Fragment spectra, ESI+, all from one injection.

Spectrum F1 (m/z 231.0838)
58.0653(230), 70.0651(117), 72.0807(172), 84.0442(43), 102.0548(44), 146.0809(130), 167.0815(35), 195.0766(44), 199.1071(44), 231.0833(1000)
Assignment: Small ions: 167.0815 C8H11N2O2+, 102.0548 C4H8NO2+, 84.0442 C4H6NO+, 72.0807 C4H10N+, 70.0651 C4H8N+, 58.0653 C3H8N+. Commonly read as 84.0442 (glutamate or glutamine fragment), 70.0651 (proline immonium), though other structures fit. Elutes at 68 s.

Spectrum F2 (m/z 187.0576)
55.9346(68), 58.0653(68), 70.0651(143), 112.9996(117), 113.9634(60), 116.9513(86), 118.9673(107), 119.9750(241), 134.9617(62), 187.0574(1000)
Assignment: Unassigned. Elutes at 72 s.

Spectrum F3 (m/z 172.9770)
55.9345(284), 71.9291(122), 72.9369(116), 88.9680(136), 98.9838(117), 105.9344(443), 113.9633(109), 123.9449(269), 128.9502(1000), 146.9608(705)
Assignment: Likely inorganic or metal-containing ion. Elutes at 74 s.

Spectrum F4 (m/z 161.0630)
61.0108(221) (C2H5S+), 69.0335(20), 71.0491(349) (C4H7O+), 99.0438(1000) (C5H7O2+), 161.0627(782) (precursor)
Assignment: Best ion formula, uncertain: C7H13O2S+. Elutes at 71 s.
Structure candidates for C7H13O2S [M]+, most likely first: [(E)-4-methoxy-4-oxobut-2-enyl]-dimethylsulfanium, COC(=O)C=CC[S+](C)C: 10% | C=C(C[S+](C)C)C(=O)OC (in silico): 5% | CC(=O)C(=O)CC[S+](C)C (in silico): 4% | not listed: 81%

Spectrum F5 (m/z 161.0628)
61.0108(223) (C2H5S+), 69.0335(16), 71.0491(356) (C4H7O+), 99.0438(1000) (C5H7O2+), 161.0627(765) (precursor)
Assignment: Best ion formula, uncertain: C7H13O2S+. Elutes at 65 s.
Structure candidates for C7H13O2S [M]+, most likely first: [(E)-4-methoxy-4-oxobut-2-enyl]-dimethylsulfanium, COC(=O)C=CC[S+](C)C: 10% | C=C(C[S+](C)C)C(=O)OC (in silico): 5% | CC(=O)C(=O)CC[S+](C)C (in silico): 4% | not listed: 81%

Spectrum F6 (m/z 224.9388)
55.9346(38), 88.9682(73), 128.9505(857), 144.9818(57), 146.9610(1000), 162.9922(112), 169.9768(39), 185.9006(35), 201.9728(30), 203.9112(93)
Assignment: Likely inorganic or metal-containing ion. Elutes at 73 s.

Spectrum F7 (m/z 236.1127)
58.0653(183) (C3H8N+), 60.0810(148) (C3H10N+), 84.0443(462) (C4H6NO+), 116.0705(189) (C5H10NO2+), 126.0547(949) (C6H8NO2+), 138.0547(1000) (C7H8NO2+), 144.0652(328) (C6H10NO3+), 168.0652(261) (C8H10NO3+), 186.0758(190) (C8H12NO4+), 204.0863(236) (C8H14NO5+)
Assignment: Likely Methyl 2-acetamido-2-deoxy-glucopyranoside, COC1OC(CO)C(O)C(O)C1NC(C)=O or a close isomer (C9H17NO6, [M+H]+). Class: Organooxygen compounds. Elutes at 67 s.

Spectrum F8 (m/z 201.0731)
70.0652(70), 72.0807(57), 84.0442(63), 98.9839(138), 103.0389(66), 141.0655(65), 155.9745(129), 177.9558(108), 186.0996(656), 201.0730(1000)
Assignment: Small ions: 141.0655 C6H9N2O2+, 103.0389 C4H7O3+, 84.0442 C4H6NO+, 70.0652 C4H8N+. Elutes at 69 s.

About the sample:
Source given for the study: environmental samples
Preparation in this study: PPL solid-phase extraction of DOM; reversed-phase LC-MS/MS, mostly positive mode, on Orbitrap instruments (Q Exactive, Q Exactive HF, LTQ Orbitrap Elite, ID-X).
Extract: PPL solid-phase extraction
Method: laboratory 16
Material: algae extract 45% in marine DOM
Data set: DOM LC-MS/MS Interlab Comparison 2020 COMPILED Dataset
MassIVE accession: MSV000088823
